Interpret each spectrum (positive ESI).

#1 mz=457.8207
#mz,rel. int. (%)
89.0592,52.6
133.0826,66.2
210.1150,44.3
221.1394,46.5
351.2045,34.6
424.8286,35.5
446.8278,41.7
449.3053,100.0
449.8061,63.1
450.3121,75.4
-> Low-mass fragments fit 89.0592 C4H9O2+. Often a marker: 89.0592 (polyethylene glycol unit); isomers are possible. No formula scored well. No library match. Observed at 7.4 min.

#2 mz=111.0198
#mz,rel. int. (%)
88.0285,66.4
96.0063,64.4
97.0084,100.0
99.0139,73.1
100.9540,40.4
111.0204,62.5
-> Tentative composition C2H8O3P+. This scan alone may not settle the call. Much of the strong signal is not assigned to this ion. Observed at 7.5 min.

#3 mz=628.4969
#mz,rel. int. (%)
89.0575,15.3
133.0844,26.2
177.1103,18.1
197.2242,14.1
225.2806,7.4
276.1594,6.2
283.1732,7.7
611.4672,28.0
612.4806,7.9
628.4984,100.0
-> Tentative composition C32H70NO10+. This scan alone may not settle the call. Observed at 7.5 min.

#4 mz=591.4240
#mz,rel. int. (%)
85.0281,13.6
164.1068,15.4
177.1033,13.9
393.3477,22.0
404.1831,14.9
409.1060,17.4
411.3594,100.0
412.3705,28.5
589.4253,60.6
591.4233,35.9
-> Tentative composition C35H59O7+. Observed at 7.5 min.

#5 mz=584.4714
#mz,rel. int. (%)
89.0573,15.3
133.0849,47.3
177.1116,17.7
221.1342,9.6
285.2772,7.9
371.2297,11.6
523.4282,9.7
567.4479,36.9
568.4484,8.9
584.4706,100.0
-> [M+NH4]+ of C30H62O9; probably CCCCCCCCCCCCCCOCCOCCOCCOCCOCCOCCOCCOCCO or a near isomer. Observed at 7.5 min.
Annotated peaks: 584.4706 = precursor; 567.4479 = C30H63O9+ (NH3 lost); 371.2297 = C16H35O9+; 285.2772 = C18H37O2+; 221.1342 = C17H17+; 177.1116 = C8H17O4+; 133.0849 = C6H13O3+
Chance of each structure for C30H62O9 [M+NH4]+: CCCCCCCCCCCCCCOCCOCCOCCOCCOCCOCCOCCOCCO 71%; something else 29%

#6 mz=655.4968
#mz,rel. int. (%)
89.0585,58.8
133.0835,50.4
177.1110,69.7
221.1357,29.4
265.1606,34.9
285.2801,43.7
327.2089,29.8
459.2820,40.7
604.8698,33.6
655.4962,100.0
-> Tentative composition C34H71O11+. Much of the strong signal is not assigned to this ion. Observed at 7.5 min.

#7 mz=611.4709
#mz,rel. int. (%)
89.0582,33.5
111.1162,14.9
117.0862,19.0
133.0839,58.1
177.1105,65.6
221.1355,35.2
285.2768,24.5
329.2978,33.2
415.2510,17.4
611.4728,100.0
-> Tentative composition C32H67O10+. Observed at 7.5 min.

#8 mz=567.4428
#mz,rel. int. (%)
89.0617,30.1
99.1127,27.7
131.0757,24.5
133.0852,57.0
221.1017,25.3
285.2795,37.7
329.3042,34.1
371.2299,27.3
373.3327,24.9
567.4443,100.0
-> Tentative composition C30H63O9+. This scan alone may not settle the call. Much of the strong signal is not assigned to this ion. Observed at 7.5 min.

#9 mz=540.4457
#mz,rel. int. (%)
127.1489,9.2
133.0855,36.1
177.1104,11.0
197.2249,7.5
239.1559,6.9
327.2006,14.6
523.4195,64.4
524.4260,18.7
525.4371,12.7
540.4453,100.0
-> Tentative composition C28H62NO8+. Observed at 7.6 min.
Annotated peaks: 540.4453 = precursor; 523.4195 = C28H59O8+ (NH3 lost); 327.2006 = C14H31O8+; 197.2249 = C14H29+; 127.1489 = C9H19+
Chance of each structure for C28H58O8 [M+NH4]+: CCCCCCCCCCCCCCOCCOCCOCCOCCOCCOCCOCCO 38%; something else 62%

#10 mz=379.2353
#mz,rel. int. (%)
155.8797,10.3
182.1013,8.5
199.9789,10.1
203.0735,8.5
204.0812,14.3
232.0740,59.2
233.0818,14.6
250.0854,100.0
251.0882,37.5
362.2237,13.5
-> [M+NH4]+ of C24H27NO2; best candidate, uncertain: Octocrylene, CCCCC(CC)COC(=O)C(C#N)=C(c1ccccc1)c1ccccc1. Much of the strong signal is not assigned to this ion. Observed at 7.6 min.

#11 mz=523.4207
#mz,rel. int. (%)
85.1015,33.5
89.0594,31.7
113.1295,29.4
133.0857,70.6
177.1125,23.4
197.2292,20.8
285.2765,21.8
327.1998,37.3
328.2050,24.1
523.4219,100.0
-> Tentative composition C28H59O8+. Observed at 7.6 min.

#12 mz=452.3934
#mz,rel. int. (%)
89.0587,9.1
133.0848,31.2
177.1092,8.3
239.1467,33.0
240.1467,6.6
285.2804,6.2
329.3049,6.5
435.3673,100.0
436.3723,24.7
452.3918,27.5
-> [M+NH4]+ of C24H50O6; a weak lead is CCCCCCCCCCCCCCOCCOCCOCCOCCOCCO or something close to it. Observed at 7.6 min.
Annotated peaks: 452.3918 = precursor; 435.3673 = C24H51O6+ (NH3 lost); 239.1467 = C10H23O6+
Chance of each structure for C24H50O6 [M+NH4]+: CCCCCCCCCCCCCCOCCOCCOCCOCCOCCO 50%; something else 50%

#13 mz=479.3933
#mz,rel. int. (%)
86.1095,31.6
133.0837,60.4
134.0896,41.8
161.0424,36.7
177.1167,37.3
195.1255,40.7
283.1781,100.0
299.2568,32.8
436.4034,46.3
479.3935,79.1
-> Tentative composition C26H55O7+. Much of the strong signal is not assigned to this ion. Observed at 7.6 min.

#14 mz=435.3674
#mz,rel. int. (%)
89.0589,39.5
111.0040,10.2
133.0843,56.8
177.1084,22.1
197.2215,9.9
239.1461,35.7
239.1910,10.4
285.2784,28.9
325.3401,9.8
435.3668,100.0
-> Likely formula C24H50O6 ([M+H]+, ion C24H51O6+). Observed at 7.6 min.

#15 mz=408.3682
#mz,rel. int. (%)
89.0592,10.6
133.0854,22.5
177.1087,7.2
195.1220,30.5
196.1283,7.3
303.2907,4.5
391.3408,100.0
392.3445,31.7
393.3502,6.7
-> Likely formula C22H46O5 ([M+NH4]+, ion C22H50NO5+). This scan alone may not settle the call. Observed at 7.7 min.
Annotated peaks: 391.3408 = C22H47O5+ (NH3 lost); 303.2907 = C18H39O3+; 195.1220 = C8H19O5+
Chance of each structure for C22H46O5 [M+NH4]+: 2-[2-[2-(2-tetradecoxyethoxy)ethoxy]ethoxy]ethanol, CCCCCCCCCCCCCCOCCOCCOCCOCCO 24%; something else 76%

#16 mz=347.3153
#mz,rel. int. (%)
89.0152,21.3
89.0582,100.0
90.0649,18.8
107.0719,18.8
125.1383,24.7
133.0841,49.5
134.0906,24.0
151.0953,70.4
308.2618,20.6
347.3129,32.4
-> Likely formula C20H42O4 ([M+H]+, ion C20H43O4+). Much of the strong signal is not assigned to this ion. Observed at 7.7 min.

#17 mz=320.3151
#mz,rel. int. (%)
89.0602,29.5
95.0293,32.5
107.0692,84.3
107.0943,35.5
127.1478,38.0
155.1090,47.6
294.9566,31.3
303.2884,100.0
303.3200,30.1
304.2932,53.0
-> The ion is C18H42NO3+. This scan alone may not settle the call. Much of the strong signal is not assigned to this ion. Observed at 7.7 min.

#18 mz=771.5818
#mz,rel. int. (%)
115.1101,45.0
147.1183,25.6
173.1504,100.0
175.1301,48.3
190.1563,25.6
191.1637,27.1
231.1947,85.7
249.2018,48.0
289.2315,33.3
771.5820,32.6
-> The ion is C40H83O13+. This scan alone may not settle the call. Much of the strong signal is not assigned to this ion. Observed at 7.7 min.

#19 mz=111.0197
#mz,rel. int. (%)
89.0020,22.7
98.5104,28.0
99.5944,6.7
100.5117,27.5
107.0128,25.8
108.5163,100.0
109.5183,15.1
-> Tentative composition C2H8O3P+. This scan alone may not settle the call. Much of the strong signal is not assigned to this ion. Observed at 7.7 min.

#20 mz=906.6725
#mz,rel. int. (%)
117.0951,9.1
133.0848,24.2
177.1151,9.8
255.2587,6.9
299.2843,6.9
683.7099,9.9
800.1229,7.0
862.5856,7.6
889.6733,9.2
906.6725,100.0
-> No formula scored well. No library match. Observed at 7.7 min.

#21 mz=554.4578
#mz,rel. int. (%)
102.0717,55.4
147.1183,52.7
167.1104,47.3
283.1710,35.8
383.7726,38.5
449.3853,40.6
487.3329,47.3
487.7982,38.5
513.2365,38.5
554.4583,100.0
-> Tentative composition C29H64NO8+. This scan alone may not settle the call. Much of the strong signal is not assigned to this ion. Observed at 7.7 min.

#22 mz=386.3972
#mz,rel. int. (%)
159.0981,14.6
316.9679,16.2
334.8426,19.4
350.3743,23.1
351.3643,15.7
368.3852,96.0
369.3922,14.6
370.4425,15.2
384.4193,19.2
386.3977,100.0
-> Tentative composition C24H52NO2+. This scan alone may not settle the call. Observed at 7.8 min.

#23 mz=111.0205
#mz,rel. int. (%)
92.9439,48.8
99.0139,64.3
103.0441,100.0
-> Tentative composition C2H8O3P+. Much of the strong signal is not assigned to this ion. Observed at 7.8 min.

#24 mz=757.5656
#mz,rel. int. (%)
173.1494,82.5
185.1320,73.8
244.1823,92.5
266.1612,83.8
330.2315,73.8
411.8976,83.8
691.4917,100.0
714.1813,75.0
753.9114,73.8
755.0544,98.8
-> Tentative composition C39H81O13+. This ion alone may not settle the call. Much of the strong signal is not assigned to this ion. Observed at 7.8 min.

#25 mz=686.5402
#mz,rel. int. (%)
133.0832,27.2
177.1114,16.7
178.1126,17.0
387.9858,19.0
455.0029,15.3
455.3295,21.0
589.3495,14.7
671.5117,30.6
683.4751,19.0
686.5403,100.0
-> Tentative composition C35H76NO11+. This scan alone may not settle the call. Much of the strong signal is not assigned to this ion. Observed at 7.9 min.

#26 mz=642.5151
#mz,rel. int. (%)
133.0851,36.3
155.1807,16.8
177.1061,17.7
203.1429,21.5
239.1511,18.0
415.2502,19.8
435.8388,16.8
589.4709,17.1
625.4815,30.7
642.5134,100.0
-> Tentative composition C33H72NO10+. This scan alone may not settle the call. Observed at 7.9 min.

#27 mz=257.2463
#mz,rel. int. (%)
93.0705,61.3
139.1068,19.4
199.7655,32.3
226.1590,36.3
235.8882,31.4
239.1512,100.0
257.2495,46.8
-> The ion is C16H33O2+. This scan alone may not settle the call. Much of the strong signal is not assigned to this ion. Observed at 7.9 min.

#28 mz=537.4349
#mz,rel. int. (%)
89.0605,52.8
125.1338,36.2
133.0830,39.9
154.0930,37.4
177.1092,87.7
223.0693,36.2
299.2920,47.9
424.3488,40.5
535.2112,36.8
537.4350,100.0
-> The ion is C29H61O8+. This scan alone may not settle the call. Much of the strong signal is not assigned to this ion. Observed at 7.9 min.

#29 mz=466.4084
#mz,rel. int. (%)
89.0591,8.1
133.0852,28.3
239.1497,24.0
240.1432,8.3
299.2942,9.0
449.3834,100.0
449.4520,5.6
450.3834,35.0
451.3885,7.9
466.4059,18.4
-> [M+NH4]+ of C25H52O6; a weak lead is CCCCCCCCCCCCCCCOCCOCCOCCOCCOCCO or something close to it. Observed at 7.9 min.
Annotated peaks: 466.4059 = precursor; 449.3834 = C25H53O6+ (NH3 lost); 240.1432 = C9H22NO6+; 239.1497 = C10H23O6+
Chance of each structure for C25H52O6 [M+NH4]+: CCCCCCCCCCCCCCCOCCOCCOCCOCCOCCO 54%; something else 46%

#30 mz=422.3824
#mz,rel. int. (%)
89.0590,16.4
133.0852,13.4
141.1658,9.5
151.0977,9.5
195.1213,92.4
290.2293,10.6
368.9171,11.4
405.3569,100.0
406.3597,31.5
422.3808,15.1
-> Tentative composition C23H52NO5+. This scan alone may not settle the call. Observed at 8.0 min.
Annotated peaks: 422.3808 = precursor; 405.3569 = C23H49O5+ (NH3 lost); 195.1213 = C8H19O5+; 151.0977 = C6H15O4+
Chance of each structure for C23H48O5 [M+NH4]+: 2-[2-[2-(2-pentadecoxyethoxy)ethoxy]ethoxy]ethanol, CCCCCCCCCCCCCCCOCCOCCOCCOCCO 24%; something else 76%

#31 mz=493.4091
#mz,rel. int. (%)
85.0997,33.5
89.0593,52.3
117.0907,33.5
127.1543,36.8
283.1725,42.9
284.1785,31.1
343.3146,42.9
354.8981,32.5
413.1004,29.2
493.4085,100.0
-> The ion is C27H57O7+. This scan alone may not settle the call. Much of the strong signal is not assigned to this ion. Observed at 8.0 min.

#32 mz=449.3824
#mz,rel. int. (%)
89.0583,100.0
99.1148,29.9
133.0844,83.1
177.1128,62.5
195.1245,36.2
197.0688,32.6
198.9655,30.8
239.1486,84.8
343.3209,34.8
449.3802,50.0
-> Likely formula C25H52O6 ([M+H]+, ion C25H53O6+). Observed at 8.0 min.

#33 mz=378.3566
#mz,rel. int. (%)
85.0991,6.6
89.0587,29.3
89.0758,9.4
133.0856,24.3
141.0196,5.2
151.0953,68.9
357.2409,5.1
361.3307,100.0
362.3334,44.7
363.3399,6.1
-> [M+NH4]+ of C21H44O4; a weak lead is 2-[2-(2-pentadecoxyethoxy)ethoxy]ethanol, CCCCCCCCCCCCCCCOCCOCCOCCO or something close to it. Observed at 8.0 min.
Annotated peaks: 361.3307 = C21H45O4+ (NH3 lost); 151.0953 = C6H15O4+
Chance of each structure for C21H44O4 [M+NH4]+: 2-[2-(2-pentadecoxyethoxy)ethoxy]ethanol, CCCCCCCCCCCCCCCOCCOCCOCCO 58%; something else 42%

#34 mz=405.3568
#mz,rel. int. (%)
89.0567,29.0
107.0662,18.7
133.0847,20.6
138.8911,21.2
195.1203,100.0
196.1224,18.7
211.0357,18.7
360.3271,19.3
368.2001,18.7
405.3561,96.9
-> Tentative composition C23H49O5+. This scan alone may not settle the call. Much of the strong signal is not assigned to this ion. Observed at 8.0 min.

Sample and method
Source: Homo sapiens
Mass spectrometer: maXis
Method: C18 positive ESI, maXis Q-TOF
Time: week 8.5
Material: skin swab, Armpit
Clinical group: healthy
Treatment: personal products resumed
Study: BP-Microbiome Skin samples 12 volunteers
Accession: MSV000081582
